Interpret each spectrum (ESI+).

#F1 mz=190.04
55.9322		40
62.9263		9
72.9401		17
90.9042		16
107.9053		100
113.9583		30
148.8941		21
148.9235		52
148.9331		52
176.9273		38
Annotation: Likely inorganic or metal-containing ion. A better scan would help confirm this. Estimated probability 0.78. Observed at 20 s.

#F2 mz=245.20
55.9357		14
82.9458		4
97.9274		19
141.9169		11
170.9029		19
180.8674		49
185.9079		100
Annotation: Likely inorganic or metal-containing ion. A better scan would help confirm this. Estimated probability 0.78. Observed at 19 s.

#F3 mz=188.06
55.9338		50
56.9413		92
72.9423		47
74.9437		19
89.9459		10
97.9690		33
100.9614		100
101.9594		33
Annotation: Likely inorganic or metal-containing ion. A better scan would help confirm this. Estimated probability 0.78. Observed at 19 s.

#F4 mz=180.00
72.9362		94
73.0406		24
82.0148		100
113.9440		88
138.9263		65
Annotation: Likely inorganic or metal-containing ion. A better scan would help confirm this. Estimated probability 0.78. Observed at 19 s.

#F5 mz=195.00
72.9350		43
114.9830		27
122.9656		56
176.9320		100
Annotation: Likely inorganic or metal-containing ion. A better scan would help confirm this. Estimated probability 0.78. Observed at 19 s.

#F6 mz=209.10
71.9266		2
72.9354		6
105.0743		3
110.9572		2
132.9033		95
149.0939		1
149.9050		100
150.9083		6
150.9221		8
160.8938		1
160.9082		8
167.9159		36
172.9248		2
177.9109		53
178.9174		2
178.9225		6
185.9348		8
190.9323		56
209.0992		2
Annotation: Likely inorganic or metal-containing ion. Estimated probability 0.80. Observed at 19 s.

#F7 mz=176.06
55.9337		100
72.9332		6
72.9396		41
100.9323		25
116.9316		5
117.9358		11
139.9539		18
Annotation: Likely inorganic or metal-containing ion. Estimated probability 0.80. Observed at 19 s.

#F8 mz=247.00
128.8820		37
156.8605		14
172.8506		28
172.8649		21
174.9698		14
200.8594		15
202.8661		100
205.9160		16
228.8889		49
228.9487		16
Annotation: Likely inorganic or metal-containing ion. A better scan would help confirm this. Estimated probability 0.78. Observed at 19 s.

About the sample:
Organism: Mus musculus
Acquired on: ABI Sciex 5600 TripleTOF
Study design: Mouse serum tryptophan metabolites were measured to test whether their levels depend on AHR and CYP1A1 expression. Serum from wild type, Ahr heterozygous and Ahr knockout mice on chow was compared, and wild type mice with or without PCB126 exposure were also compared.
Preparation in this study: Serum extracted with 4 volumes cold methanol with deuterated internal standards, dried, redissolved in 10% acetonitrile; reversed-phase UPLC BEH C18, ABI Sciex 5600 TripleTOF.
Treatment: PCB126
Material: serum
Genotype: wild type
Dataset: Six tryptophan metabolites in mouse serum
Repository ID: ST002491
